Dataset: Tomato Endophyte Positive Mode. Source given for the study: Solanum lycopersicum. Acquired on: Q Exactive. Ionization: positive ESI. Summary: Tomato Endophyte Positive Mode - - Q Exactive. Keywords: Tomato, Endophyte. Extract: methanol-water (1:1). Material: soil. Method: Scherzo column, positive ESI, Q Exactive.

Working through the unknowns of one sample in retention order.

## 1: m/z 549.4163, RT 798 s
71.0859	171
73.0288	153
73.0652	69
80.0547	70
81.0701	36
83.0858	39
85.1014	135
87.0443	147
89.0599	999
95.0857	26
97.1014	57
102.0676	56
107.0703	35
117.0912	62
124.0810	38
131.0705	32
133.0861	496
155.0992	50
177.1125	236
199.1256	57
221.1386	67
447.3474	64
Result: Small ions: 97.1014 C7H13+, 89.0599 C4H9O2+, 87.0443 C4H7O2+, 85.1014 C6H13+, 73.0652 C4H9O+, 73.0288 C3H5O2+, 71.0859 C5H11+. No formula scored well. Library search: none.

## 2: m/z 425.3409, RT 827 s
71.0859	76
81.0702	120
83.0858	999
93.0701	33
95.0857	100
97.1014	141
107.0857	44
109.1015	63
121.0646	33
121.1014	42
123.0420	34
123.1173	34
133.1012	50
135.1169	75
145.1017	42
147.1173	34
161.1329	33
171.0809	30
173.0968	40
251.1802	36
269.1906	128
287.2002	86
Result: Ion C29H45O2+, likely [M+H]+ of C29H44O2; structure open. Class: Steroids and steroid derivatives.
Peak assignments: 287.2002 = C19H27O2+ | 269.1906 = C19H25O+ | 173.0968 = C12H13O+ | 145.1017 = C11H13+ | 135.1169 = C10H15+ | 133.1012 = C10H13+ | 121.1014 = C9H13+ | 109.1015 = C8H13+ | 107.0857 = C8H11+ | 97.1014 = C7H13+ | 95.0857 = C7H11+ | 83.0858 = C6H11+ | 81.0702 = C6H9+ | 71.0859 = C5H11+
Structure candidates for C29H44O2 [M+H]+, most likely first: stigmasta-4,22-diene-3,6-dione, CCC(C=CC(C)C1CCC2C3CC(=O)C4=CC(=O)CCC4(C)C3CCC12C)C(C)C (43%) | CCC(C=CC(C)C1CCC2C3CC=C4CC(=O)CCC4(C)C3C(=O)CC12C)C(C)C (6%) | none of these (51%)

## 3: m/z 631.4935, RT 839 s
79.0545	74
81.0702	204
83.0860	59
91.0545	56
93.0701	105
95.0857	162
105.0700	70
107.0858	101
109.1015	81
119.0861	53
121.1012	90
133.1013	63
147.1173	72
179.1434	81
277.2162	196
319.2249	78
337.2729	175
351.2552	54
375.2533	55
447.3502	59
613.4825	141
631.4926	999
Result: Ion C39H67O6+, likely [M+H]+ of C39H66O6; structure open. Class: Glycerolipids.
Peak assignments: 631.4926 = C39H67O6+ precursor | 613.4825 = C39H65O5+ loss of H2O | 447.3502 = C28H47O4+ | 375.2533 = C23H35O4+ | 351.2552 = C21H35O4+ | 337.2729 = C21H37O3+ | 277.2162 = C18H29O2+ | 179.1434 = C12H19O+ | 147.1173 = C11H15+ | 133.1013 = C10H13+ | 121.1012 = C9H13+ | 119.0861 = C9H11+ | 109.1015 = C8H13+ | 107.0858 = C8H11+ | 105.0700 = C8H9+ | 95.0857 = C7H11+ | 93.0701 = C7H9+ | 91.0545 = C7H7+ | 83.0860 = C6H11+ | 81.0702 = C6H9+ | 79.0545 = C6H7+

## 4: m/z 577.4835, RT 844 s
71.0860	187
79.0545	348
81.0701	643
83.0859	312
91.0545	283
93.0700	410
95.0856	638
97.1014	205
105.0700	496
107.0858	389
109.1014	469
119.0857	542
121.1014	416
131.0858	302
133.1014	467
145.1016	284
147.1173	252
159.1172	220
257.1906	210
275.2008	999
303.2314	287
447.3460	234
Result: Best ion formula, uncertain: C36H65O5+.
Peak assignments: 447.3460 = C28H47O4+ | 303.2314 = C20H31O2+ | 275.2008 = C18H27O2+ | 257.1906 = C18H25O+ | 159.1172 = C12H15+ | 147.1173 = C11H15+ | 145.1016 = C11H13+ | 133.1014 = C10H13+ | 131.0858 = C10H11+ | 121.1014 = C9H13+ | 119.0857 = C9H11+ | 109.1014 = C8H13+ | 107.0858 = C8H11+ | 105.0700 = C8H9+ | 97.1014 = C7H13+ | 95.0856 = C7H11+ | 93.0700 = C7H9+ | 91.0545 = C7H7+ | 83.0859 = C6H11+ | 81.0701 = C6H9+ | 79.0545 = C6H7+ | 71.0860 = C5H11+

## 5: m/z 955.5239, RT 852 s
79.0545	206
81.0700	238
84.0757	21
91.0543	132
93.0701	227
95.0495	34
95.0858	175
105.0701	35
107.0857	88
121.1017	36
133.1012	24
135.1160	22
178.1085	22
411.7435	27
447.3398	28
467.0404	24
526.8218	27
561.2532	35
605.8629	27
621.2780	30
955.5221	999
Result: Small ions: 133.1012 C10H13+, 121.1017 C9H13+, 107.0857 C8H11+, 105.0701 C8H9+, 95.0858 C7H11+, 95.0495 C6H7O+, 93.0701 C7H9+, 91.0543 C7H7+, 81.0700 C6H9+, 79.0545 C6H7+. No formula scored well. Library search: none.

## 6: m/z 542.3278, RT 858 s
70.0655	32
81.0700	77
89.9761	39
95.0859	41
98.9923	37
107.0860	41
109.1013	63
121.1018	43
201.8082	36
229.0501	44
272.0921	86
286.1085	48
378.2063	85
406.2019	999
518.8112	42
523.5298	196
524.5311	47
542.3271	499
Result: Small ions: 109.1013 C8H13+, 81.0700 C6H9+. Ranked ion formulas (unconfirmed): C35H44NO4+, score 0.18. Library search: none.

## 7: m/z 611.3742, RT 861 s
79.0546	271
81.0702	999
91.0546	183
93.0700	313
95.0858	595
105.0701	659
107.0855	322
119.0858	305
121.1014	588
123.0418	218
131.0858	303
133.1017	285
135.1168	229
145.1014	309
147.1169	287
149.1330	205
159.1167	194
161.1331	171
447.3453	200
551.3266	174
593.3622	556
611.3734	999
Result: Precursor loses H2O to 593.3622. Ranked ion formulas (unconfirmed): C40H51O5+, score 0.85. The first would be C40H50O5 as [M+H]+. If C40H51O5+: assigned ions: 593.3622 C40H49O4+, 161.1331 C12H17+, 159.1167 C12H15+, 149.1330 C11H17+, 147.1169 C11H15+, 145.1014 C11H13+, 135.1168 C10H15+, 133.1017 C10H13+, 131.0858 C10H11+, 121.1014 C9H13+, 119.0858 C9H11+, 107.0855 C8H11+, 105.0701 C8H9+, 95.0858 C7H11+, 93.0700 C7H9+, 91.0546 C7H7+, 81.0702 C6H9+, 79.0546 C6H7+. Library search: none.

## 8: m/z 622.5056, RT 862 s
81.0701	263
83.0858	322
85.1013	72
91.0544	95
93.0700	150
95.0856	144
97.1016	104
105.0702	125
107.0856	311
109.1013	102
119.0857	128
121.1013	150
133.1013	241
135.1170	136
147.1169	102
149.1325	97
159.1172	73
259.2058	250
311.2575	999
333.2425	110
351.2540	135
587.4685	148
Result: Best ion formula, uncertain: C37H68NO6+.
Peak assignments: 587.4685 = C37H63O5+ loss of H2O + NH3 | 351.2540 = C21H35O4+ | 333.2425 = C21H33O3+ | 311.2575 = C19H35O3+ | 259.2058 = C18H27O+ | 159.1172 = C12H15+ | 149.1325 = C11H17+ | 147.1169 = C11H15+ | 135.1170 = C10H15+ | 133.1013 = C10H13+ | 121.1013 = C9H13+ | 119.0857 = C9H11+ | 109.1013 = C8H13+ | 107.0856 = C8H11+ | 105.0702 = C8H9+ | 97.1016 = C7H13+ | 95.0856 = C7H11+ | 93.0700 = C7H9+ | 91.0544 = C7H7+ | 85.1013 = C6H13+ | 83.0858 = C6H11+ | 81.0701 = C6H9+
